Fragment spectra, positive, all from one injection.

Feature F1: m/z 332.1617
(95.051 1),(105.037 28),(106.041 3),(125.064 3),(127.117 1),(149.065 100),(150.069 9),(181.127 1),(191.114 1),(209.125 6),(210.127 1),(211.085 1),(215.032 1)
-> Composition C16H27ClNO4+; not identified further. A better scan would help confirm this. Some main peaks are unassigned, so the spectrum may be mixed. tR 4.3 min.

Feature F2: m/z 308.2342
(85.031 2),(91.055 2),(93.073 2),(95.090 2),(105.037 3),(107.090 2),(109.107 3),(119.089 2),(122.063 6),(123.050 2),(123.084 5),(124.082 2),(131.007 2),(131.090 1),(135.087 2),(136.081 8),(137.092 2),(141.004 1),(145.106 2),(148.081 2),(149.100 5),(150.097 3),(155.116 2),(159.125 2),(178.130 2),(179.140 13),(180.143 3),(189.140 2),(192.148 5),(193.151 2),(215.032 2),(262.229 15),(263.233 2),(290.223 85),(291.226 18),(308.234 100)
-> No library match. Tentative formulas, best first: C17H30N3O2+ (40% of fragment height). The first would be C17H29N3O2 as [M+H]+. Precursor loses H2O to 290.223, CH2O2 to 262.229. tR 4.2 min.

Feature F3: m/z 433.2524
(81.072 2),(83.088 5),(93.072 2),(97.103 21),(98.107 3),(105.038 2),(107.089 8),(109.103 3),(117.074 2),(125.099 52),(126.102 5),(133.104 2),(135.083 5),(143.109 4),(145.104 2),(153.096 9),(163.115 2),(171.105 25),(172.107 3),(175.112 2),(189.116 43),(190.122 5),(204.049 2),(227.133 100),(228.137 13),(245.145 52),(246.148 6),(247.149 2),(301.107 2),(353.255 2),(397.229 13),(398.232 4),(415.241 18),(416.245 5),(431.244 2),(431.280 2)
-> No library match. Formula: undetermined. Precursor loses H2O to 415.241, 2 H2O to 397.229. Small ions: 97.103 C7H13+. tR 4.9 min.

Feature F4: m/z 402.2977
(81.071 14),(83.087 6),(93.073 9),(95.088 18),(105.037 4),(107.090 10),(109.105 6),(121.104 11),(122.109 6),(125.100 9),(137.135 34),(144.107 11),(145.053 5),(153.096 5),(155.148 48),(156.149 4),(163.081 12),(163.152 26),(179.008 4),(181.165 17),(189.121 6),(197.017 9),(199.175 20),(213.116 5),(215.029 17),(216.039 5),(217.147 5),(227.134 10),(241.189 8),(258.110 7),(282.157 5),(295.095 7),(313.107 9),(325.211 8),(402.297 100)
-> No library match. Formula: undetermined. Small ions: 83.087 C6H11+, 81.071 C6H9+. tR 4.6 min.

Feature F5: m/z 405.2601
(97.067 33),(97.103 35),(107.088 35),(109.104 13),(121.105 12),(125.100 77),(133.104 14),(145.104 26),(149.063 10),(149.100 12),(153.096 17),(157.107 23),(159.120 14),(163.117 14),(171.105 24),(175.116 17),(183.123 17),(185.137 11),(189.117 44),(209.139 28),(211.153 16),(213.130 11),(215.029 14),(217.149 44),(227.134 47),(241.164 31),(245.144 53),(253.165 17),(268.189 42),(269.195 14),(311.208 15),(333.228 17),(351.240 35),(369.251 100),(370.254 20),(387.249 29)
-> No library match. Formula: undetermined. Precursor loses H2O to 387.249. Small ions: 97.103 C7H13+, 97.067 C6H9O+. tR 4.7 min.

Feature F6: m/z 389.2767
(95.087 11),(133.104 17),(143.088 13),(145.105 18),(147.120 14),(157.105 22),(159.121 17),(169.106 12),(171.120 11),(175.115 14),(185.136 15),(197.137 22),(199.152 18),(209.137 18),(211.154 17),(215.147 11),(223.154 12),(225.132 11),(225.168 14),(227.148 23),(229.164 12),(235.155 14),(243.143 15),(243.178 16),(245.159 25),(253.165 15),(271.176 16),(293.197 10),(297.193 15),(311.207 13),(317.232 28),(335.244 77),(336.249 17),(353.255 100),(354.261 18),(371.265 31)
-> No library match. Formula: undetermined. Precursor loses H2O to 371.265, 2 H2O to 353.255, 3 H2O to 335.244. Small ions: 95.087 C7H11+. tR 4.9 min.

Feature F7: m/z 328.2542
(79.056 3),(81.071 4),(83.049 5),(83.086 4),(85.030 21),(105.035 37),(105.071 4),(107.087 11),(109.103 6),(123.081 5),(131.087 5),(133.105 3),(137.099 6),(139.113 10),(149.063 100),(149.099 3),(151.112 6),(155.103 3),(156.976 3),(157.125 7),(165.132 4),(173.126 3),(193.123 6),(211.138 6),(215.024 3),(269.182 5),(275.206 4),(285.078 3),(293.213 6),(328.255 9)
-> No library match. Formula: undetermined. Small ions: 107.087 C8H11+, 85.030 C4H5O2+. tR 5.0 min.

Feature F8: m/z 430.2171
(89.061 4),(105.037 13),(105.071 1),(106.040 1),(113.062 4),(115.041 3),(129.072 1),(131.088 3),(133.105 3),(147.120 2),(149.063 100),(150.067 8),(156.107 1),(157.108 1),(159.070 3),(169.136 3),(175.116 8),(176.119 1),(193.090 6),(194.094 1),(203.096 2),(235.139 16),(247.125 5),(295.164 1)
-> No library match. Tentative formulas, best first: C23H32N3O3S+ (92% of fragment height). tR 4.8 min.

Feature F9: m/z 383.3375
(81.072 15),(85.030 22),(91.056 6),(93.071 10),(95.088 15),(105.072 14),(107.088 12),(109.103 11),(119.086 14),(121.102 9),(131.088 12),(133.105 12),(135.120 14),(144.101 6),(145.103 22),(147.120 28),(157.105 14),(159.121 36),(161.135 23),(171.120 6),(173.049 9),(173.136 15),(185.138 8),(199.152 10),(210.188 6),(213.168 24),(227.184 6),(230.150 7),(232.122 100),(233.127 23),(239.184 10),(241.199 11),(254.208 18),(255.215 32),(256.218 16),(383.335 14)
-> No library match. Formula: undetermined. Small ions: 121.102 C9H13+, 93.071 C7H9+, 85.030 C4H5O2+. tR 5.0 min.

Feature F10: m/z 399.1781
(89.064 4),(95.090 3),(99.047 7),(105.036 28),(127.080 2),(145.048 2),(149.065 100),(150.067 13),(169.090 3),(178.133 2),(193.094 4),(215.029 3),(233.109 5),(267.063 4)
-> Tentative composition C23H27O6+. A better scan would help confirm this. Some main peaks are unassigned, so the spectrum may be mixed. tR 4.5 min.

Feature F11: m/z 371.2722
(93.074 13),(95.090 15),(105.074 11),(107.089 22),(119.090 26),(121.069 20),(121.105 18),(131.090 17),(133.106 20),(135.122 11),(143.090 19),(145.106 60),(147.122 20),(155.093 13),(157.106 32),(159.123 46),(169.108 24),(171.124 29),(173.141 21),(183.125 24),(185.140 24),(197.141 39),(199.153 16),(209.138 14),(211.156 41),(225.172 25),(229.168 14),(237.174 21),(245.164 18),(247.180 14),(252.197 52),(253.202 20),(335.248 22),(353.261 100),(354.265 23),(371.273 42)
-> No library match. Formula: undetermined. Precursor loses H2O to 353.261, 2 H2O to 335.248. tR 4.2 min.

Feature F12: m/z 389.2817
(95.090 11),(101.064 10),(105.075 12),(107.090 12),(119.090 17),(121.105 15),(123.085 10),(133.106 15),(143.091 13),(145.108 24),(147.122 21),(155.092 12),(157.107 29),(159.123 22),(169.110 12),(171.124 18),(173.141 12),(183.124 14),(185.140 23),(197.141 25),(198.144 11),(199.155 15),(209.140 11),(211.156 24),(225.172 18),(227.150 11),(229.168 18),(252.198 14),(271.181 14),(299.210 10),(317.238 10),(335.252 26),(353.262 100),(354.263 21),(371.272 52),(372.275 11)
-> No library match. Tentative formulas, best first: C23H37N2O3+ (73% of fragment height). The first would be C23H36N2O3 as [M+H]+. Precursor loses H2O to 371.272, 2 H2O to 353.262, 3 H2O to 335.252. tR 4.2 min.

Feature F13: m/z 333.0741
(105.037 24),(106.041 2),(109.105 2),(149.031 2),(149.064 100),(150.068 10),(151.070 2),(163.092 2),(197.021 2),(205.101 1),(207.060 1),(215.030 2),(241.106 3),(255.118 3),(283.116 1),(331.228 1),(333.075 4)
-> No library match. Tentative formulas, best first: C12H17N2O7S+ (85% of fragment height). tR 3.9 min.

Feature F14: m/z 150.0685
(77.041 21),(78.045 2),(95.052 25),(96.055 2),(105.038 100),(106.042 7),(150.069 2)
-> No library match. Tentative formulas, best first: C4H12N3OS+ (75% of fragment height). tR 3.7 min.

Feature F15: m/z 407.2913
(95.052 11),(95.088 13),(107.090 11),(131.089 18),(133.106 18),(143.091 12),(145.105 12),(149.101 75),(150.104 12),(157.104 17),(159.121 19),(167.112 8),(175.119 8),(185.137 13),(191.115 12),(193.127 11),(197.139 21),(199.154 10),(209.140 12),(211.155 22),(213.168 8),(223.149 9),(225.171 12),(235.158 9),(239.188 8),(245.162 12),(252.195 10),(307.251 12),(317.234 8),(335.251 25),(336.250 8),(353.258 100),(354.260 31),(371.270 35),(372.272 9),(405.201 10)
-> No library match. Formula: undetermined. Precursor loses 2 H2O to 371.270, 3 H2O to 353.258. tR 4.5 min.

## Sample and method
Organism: Homo sapiens
Instrument: maXis
Preparation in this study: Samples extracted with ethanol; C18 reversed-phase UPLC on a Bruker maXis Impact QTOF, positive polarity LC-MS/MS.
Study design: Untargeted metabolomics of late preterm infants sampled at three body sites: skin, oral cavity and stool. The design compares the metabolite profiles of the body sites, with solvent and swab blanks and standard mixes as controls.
Method: C18 RP-UPLC maXis Impact positive mode
Clinical group: healthy late preterm infant
Material: feces
